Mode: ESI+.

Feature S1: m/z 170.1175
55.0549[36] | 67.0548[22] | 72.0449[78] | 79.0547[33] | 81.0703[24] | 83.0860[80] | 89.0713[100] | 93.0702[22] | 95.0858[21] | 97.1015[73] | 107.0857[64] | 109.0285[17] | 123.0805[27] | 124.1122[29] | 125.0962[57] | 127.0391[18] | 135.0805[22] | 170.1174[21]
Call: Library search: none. Formula: undetermined. Low-mass fragments fit 124.1122 C8H14N+, 107.0857 C8H11+, 97.1015 C7H13+, 95.0858 C7H11+, 93.0702 C7H9+, 83.0860 C6H11+, 81.0703 C6H9+, 79.0547 C6H7+, 72.0449 C3H6NO+, 67.0548 C5H7+, 55.0549 C4H7+. Observed at 107 s.

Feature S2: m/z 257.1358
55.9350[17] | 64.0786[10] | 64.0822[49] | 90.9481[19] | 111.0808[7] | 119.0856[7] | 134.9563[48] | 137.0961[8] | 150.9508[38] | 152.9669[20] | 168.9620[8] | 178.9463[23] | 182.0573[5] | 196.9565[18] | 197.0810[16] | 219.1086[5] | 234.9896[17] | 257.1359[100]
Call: Reads as inorganic or metal-containing ion. A better scan would help confirm this. Observed at 115 s.

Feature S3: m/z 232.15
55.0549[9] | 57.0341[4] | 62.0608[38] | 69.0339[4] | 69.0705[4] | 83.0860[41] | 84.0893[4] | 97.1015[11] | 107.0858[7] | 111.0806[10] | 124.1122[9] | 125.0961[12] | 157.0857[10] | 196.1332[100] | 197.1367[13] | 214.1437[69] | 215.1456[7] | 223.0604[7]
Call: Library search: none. Formula: undetermined. Low-mass fragments fit 97.1015 C7H13+, 83.0860 C6H11+, 62.0608 C2H8NO+, 55.0549 C4H7+. Observed at 106 s.

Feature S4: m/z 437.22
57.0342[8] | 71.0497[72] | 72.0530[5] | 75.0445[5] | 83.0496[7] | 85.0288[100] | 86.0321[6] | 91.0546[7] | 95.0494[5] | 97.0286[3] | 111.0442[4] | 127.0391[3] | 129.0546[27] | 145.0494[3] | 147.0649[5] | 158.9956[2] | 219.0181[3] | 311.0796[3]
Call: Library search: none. Formula: undetermined. Low-mass fragments fit 91.0546 C7H7+, 85.0288 C4H5O2+, 83.0496 C5H7O+, 75.0445 C3H7O2+, 71.0497 C4H7O+, 57.0342 C3H5O+. Observed at 119 s.

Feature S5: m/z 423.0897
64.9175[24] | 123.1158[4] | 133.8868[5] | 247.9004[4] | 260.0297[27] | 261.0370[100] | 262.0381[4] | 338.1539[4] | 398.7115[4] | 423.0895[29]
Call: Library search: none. Formula: undetermined. Observed at 84 s.

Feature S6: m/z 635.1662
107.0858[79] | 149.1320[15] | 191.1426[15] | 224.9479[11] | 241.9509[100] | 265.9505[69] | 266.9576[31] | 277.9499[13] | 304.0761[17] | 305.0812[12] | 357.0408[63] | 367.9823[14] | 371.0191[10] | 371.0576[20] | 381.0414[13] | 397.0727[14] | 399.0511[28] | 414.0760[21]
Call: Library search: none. Formula: undetermined. Low-mass fragments fit 149.1320 C11H17+, 107.0858 C8H11+. Observed at 123 s.

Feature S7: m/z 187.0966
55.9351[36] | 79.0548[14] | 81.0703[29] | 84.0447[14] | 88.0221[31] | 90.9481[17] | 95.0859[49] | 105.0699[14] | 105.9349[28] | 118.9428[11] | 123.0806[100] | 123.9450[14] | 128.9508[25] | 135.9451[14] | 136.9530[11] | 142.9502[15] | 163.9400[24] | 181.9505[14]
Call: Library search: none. Formula: undetermined. Low-mass fragments fit 95.0859 C7H11+, 81.0703 C6H9+, 79.0548 C6H7+. Observed at 106 s.

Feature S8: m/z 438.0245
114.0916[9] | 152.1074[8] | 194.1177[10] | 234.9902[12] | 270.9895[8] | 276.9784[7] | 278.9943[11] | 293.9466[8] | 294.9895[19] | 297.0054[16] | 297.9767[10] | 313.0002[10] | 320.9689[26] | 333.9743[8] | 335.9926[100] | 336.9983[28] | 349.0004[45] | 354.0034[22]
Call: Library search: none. Formula: undetermined. Low-mass fragments fit 152.1074 C9H14NO+, 114.0916 C6H12NO+. Observed at 104 s.

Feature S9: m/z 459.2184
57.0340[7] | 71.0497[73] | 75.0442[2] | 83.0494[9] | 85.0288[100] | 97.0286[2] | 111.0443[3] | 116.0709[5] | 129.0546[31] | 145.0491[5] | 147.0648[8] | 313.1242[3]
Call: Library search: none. Formula: undetermined. Low-mass fragments fit 85.0288 C4H5O2+, 83.0494 C5H7O+, 71.0497 C4H7O+, 57.0340 C3H5O+. Observed at 91 s.

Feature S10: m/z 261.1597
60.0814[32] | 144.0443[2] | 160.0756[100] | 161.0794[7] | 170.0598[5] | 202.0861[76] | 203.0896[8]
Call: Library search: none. Formula: undetermined. Low-mass fragments fit 60.0814 C3H10N+. Observed at 113 s.

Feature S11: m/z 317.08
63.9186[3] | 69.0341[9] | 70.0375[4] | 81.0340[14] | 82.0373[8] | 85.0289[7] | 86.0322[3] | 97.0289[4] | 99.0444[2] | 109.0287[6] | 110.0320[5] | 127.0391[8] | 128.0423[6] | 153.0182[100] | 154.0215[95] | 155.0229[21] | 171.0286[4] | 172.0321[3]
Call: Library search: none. Formula: undetermined. Low-mass fragments fit 109.0287 C6H5O2+, 85.0289 C4H5O2+, 81.0340 C5H5O+, 69.0341 C4H5O+. Observed at 96 s.

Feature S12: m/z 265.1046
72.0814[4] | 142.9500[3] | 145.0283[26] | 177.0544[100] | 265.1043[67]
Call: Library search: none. Formula: undetermined. Observed at 111 s.

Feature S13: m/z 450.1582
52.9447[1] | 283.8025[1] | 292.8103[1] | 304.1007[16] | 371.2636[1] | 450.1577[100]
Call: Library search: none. Formula: undetermined. Observed at 75 s.

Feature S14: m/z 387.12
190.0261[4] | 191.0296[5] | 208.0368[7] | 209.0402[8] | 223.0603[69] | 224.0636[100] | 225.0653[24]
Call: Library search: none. Formula: undetermined. Observed at 104 s.

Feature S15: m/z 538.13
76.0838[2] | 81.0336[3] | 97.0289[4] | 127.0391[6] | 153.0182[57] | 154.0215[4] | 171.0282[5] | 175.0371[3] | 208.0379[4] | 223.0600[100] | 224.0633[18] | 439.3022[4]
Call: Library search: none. Formula: undetermined. Observed at 107 s.

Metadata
Source: Euphorbiaceae
MS platform: Q-Exactive Plus
Preparation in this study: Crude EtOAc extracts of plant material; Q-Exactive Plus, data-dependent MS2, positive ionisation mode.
Run details: method: Q-Exactive Plus, ddMS2, positive mode; extract: ethyl acetate; material: plant crude extract; setting: New Caledonia
Dataset: New Caledonian Euphorbiaceae part1
Keywords: euphorbiaceae, new-caledonia
MassIVE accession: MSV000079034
